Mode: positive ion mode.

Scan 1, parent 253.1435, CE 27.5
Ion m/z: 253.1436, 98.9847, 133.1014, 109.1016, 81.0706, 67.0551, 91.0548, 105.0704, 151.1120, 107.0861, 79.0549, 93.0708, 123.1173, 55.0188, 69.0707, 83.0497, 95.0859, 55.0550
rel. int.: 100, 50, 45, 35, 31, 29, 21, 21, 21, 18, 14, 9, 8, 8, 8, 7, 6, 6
annotation: precursor, -, C10H13+ (C4H8O4 lost), C8H13+ (C6H8O4 lost), C6H9+ (C8H12O4 lost), C5H7+ (C9H14O4 lost), C7H7+ (C7H14O4 lost), C8H9+ (C6H12O4 lost), C10H15O+ (C4H6O3 lost), C8H11+ (C6H10O4 lost), C6H7+ (C8H14O4 lost), C7H9+ (C7H12O4 lost), C9H15+ (C5H6O4 lost), C3H3O+ (C11H18O3 lost), C5H9+ (C9H12O4 lost), C5H7O+ (C9H14O3 lost), C7H11+ (C7H10O4 lost), C4H7+ (C10H14O4 lost)
Interpretation: Ion formula C14H21O4+; adduct and structure open.

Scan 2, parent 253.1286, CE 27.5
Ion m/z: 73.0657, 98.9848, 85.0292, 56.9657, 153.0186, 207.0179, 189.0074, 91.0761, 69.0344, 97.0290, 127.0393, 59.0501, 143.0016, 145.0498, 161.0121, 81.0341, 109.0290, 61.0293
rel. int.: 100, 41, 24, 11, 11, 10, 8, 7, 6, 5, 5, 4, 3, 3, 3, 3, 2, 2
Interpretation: Losses from the precursor: C6H12O6 to 73.0657.

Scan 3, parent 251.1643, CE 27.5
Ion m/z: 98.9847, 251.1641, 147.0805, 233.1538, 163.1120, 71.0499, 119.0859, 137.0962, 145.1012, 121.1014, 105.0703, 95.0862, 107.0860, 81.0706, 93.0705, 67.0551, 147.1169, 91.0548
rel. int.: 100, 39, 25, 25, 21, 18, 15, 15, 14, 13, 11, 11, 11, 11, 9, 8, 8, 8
annotation: -, precursor, C10H11O+ (C5H12O2 lost), C15H21O2+ (H2O lost), C11H15O+ (C4H8O2 lost), C4H7O+ (C11H16O2 lost), C9H11+ (C6H12O3 lost), C9H13O+ (C6H10O2 lost), C11H13+ (C4H10O3 lost), C9H13+ (C6H10O3 lost), C8H9+ (C7H14O3 lost), C7H11+ (C8H12O3 lost), C8H11+ (C7H12O3 lost), C6H9+ (C9H14O3 lost), C7H9+ (C8H14O3 lost), C5H7+ (C10H16O3 lost), C11H15+ (C4H8O3 lost), C7H7+ (C8H16O3 lost)
Interpretation: Ion C15H23O3+, likely [M+H]+ of C15H22O3; structure open.

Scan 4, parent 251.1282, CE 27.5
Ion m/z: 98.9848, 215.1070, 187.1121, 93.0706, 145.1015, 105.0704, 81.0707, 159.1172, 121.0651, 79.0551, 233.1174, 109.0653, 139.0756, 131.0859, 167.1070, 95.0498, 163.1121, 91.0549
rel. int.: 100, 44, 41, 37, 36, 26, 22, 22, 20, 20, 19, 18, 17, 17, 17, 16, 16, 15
annotation: -, C14H15O2+ (2 H2O lost), C13H15O+ (CH2O2 + H2O lost), C7H9+ (C7H10O4 lost), C11H13+ (C3H6O4 lost), C8H9+ (C6H10O4 lost), C6H9+ (C8H10O4 lost), C12H15+ (C2H4O4 lost), C8H9O+ (C6H10O3 lost), C6H7+ (C8H12O4 lost), C14H17O3+ (H2O lost), C7H9O+ (C7H10O3 lost), C8H11O2+ (C6H8O2 lost), C10H11+ (C4H8O4 lost), C10H15O2+ (C4H4O2 lost), C6H7O+ (C8H12O3 lost), C11H15O+ (C3H4O3 lost), C7H7+ (C7H12O4 lost)
Interpretation: Ion formula C14H19O4+; adduct and structure open.

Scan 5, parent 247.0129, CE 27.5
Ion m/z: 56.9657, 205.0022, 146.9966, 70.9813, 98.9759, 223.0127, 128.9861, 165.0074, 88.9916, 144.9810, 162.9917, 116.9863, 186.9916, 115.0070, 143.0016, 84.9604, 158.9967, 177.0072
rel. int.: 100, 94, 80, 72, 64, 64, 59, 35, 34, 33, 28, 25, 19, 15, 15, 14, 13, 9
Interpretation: Reads as calcium adduct ion (CaC7H11O7+).

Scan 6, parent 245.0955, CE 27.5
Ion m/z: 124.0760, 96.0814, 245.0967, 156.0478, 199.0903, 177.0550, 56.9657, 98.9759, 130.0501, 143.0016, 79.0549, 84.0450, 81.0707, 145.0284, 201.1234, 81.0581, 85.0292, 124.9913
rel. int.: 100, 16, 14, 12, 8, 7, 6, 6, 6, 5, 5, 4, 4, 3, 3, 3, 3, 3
annotation: C7H10NO+ (C3H7NO2S lost), C6H10N+ (C4H7NO3S lost), precursor, C7H10NOS+ (C3H7NO2 lost), C9H15N2OS+ (CH2O2 lost), -, -, -, C5H8NO3+ (C5H9NS lost), -, C6H7+ (C4H10N2O3S lost), C4H6NO+ (C6H11NO2S lost), C6H9+ (C4H8N2O3S lost), -, -, -, -, -
Interpretation: Ion C10H17N2O3S+, likely [M+H]+ of C10H16N2O3S; structure open. Likely class: Carboxylic acids and derivatives.
Ranked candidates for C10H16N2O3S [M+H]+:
  NC(CSC1CC(=O)N2CCCC12)C(=O)O (in silico), p=0.16
  CCC(C)(O)C(=CC#N)SCC(N)C(=O)O, p=0.03
  not listed, p=0.81

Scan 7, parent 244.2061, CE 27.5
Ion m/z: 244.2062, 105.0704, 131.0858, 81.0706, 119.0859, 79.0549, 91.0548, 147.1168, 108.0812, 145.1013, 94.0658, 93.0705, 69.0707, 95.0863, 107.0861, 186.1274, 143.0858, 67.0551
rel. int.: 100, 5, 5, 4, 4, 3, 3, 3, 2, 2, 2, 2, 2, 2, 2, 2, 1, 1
annotation: precursor, C8H9+ (C9H17N lost), C10H11+ (C7H15N lost), C6H9+ (C11H17N lost), C9H11+ (C8H15N lost), C6H7+ (C11H19N lost), C7H7+ (C10H19N lost), C11H15+ (C6H11N lost), C7H10N+ (C10H16 lost), C11H13+ (C6H13N lost), C6H8N+ (C11H18 lost), C7H9+ (C10H17N lost), C5H9+ (C12H17N lost), C7H11+ (C10H15N lost), C8H11+ (C9H15N lost), C13H16N+ (C4H10 lost), C11H11+ (C6H15N lost), C5H7+ (C12H19N lost)
Interpretation: Ion C17H26N+, likely [M+H]+ of C17H25N; structure open.

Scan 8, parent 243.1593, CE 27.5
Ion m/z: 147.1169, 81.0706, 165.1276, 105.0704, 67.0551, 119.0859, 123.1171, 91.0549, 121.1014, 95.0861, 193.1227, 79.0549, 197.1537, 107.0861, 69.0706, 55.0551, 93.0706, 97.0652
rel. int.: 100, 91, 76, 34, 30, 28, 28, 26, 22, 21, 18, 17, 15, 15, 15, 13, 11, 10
annotation: C11H15+ (C2H8O4 lost), C6H9+ (C7H14O4 lost), C11H17O+ (C2H6O3 lost), C8H9+ (C5H14O4 lost), C5H7+ (C8H16O4 lost), C9H11+ (C4H12O4 lost), C9H15+ (C4H8O4 lost), C7H7+ (C6H16O4 lost), C9H13+ (C4H10O4 lost), C7H11+ (C6H12O4 lost), C12H17O2+ (CH6O2 lost), C6H7+ (C7H16O4 lost), C12H21O2+ (CH2O2 lost), C8H11+ (C5H12O4 lost), C5H9+ (C8H14O4 lost), C4H7+ (C9H16O4 lost), C7H9+ (C6H14O4 lost), C6H9O+ (C7H14O3 lost)
Interpretation: Ion C13H23O4+, likely [M+H]+ of C13H22O4; structure open.

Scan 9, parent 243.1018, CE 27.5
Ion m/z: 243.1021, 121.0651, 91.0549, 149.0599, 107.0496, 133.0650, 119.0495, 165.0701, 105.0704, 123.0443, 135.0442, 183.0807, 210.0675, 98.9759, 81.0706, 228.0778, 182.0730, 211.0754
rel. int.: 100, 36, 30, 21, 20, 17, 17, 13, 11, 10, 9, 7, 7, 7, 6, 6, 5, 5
annotation: precursor, C8H9O+ (C7H6O2 lost), C7H7+ (C8H8O3 lost), C9H9O2+ (C6H6O lost), C7H7O+ (C8H8O2 lost), C9H9O+ (C6H6O2 lost), C8H7O+ (C7H8O2 lost), C13H9+ (C2H6O3 lost), C8H9+ (C7H6O3 lost), C7H7O2+ (C8H8O lost), C8H7O2+ (C7H8O lost), C13H11O+ (C2H4O2 lost), C14H10O2+•, -, C6H9+ (C9H6O3 lost), C14H12O3+•, C13H10O+•, C14H11O2+ (CH4O lost)
Interpretation: Likely Pinostilbene, COc1cc(O)cc(C=Cc2ccc(O)cc2)c1 or a close isomer (C15H14O3, [M+H]+).
Ranked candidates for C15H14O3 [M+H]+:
  Pinostilbene, COc1cc(O)cc(C=Cc2ccc(O)cc2)c1, p=0.36
  3-[2-(2-hydroxyphenyl)ethenyl]-5-methoxyphenol, COc1cc(O)cc(C=Cc2ccccc2O)c1, p=0.11
  Desoxyrhapontigenin, COc1ccc(C=Cc2cc(O)cc(O)c2)cc1, p=0.05
  3-[(E)-2-(3-hydroxyphenyl)ethenyl]-5-methoxyphenol, COc1cc(O)cc(C=Cc2cccc(O)c2)c1, p=0.03
  not listed, p=0.45

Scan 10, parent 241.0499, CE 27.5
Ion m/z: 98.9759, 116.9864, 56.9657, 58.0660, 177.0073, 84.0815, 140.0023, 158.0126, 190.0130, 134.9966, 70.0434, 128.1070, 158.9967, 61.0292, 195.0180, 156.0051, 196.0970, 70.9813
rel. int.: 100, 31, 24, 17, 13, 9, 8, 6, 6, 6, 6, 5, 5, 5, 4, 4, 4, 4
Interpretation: Reads as calcium adduct ion (CaC8H13N2O4+).

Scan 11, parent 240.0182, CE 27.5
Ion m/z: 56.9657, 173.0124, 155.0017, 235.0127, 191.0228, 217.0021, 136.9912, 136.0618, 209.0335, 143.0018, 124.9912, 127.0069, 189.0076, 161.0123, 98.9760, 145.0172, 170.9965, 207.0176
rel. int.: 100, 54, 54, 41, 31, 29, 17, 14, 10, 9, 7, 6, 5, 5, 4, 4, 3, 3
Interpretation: Reads as metal adduct ion.

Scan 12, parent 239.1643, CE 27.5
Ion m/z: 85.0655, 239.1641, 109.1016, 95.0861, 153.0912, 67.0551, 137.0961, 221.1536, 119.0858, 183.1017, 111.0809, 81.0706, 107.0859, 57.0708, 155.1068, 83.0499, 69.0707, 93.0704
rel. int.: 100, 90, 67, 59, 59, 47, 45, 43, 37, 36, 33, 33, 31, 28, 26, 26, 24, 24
annotation: C5H9O+ (C9H14O2 lost), precursor, C8H13+ (C6H10O3 lost), C7H11+ (C7H12O3 lost), C9H13O2+ (C5H10O lost), C5H7+ (C9H16O3 lost), C9H13O+ (C5H10O2 lost), C14H21O2+ (H2O lost), C9H11+ (C5H12O3 lost), C10H15O3+ (C4H8 lost), C7H11O+ (C7H12O2 lost), C6H9+ (C8H14O3 lost), C8H11+ (C6H12O3 lost), C4H9+ (C10H14O3 lost), C9H15O2+ (C5H8O lost), C5H7O+ (C9H16O2 lost), C5H9+ (C9H14O3 lost), C7H9+ (C7H14O3 lost)
Interpretation: Best ion formula, uncertain: C14H23O3+. The call may need more than this one scan.

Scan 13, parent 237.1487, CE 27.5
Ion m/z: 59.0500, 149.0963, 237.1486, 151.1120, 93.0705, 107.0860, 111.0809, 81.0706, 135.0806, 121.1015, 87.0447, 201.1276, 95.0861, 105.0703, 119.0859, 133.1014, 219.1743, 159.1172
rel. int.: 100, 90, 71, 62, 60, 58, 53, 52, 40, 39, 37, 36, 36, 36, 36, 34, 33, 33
annotation: C3H7O+ (C11H14O2 lost), C10H13O+ (C4H8O2 lost), precursor, C10H15O+ (C4H6O2 lost), C7H9+ (C7H12O3 lost), C8H11+ (C6H10O3 lost), C7H11O+ (C7H10O2 lost), C6H9+ (C8H12O3 lost), C9H11O+ (C5H10O2 lost), C9H13+ (C5H8O3 lost), C4H7O2+ (C10H14O lost), C14H17O+ (2 H2O lost), C7H11+ (C7H10O3 lost), C8H9+ (C6H12O3 lost), C9H11+ (C5H10O3 lost), C10H13+ (C4H8O3 lost), -, C12H15+ (C2H6O3 lost)
Interpretation: Ion C14H21O3+, likely [M+H]+ of C14H20O3; structure open.

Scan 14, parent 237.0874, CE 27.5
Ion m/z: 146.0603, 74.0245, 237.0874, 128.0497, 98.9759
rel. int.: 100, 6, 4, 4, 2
annotation: C9H8NO+ (C2H5NO3 lost), C2H4NO2+ (C9H9NO2 lost), precursor, -, -
Interpretation: Tentatively 3-(3-hydroxy-2-oxo-2,3-dihydro-1H-indol-3-yl)-alanine, NC(CC1(O)C(=O)Nc2ccccc21)C(=O)O or a related isomer (C11H12N2O4, [M+H]+).
Ranked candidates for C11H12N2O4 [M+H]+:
  3-(3-hydroxy-2-oxo-2,3-dihydro-1H-indol-3-yl)-alanine, NC(CC1(O)C(=O)Nc2ccccc21)C(=O)O, p=0.40
  not listed, p=0.60

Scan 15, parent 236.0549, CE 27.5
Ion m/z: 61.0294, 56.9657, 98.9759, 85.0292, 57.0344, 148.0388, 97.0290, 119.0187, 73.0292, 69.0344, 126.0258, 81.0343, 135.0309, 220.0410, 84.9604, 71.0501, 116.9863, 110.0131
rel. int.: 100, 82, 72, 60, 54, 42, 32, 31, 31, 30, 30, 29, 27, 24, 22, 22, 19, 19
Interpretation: Fragments with one fitting formula: 97.0290 C5H5O2+.

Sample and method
Study organism: Biancaea decapetala
Instrument: Q Exactive
Data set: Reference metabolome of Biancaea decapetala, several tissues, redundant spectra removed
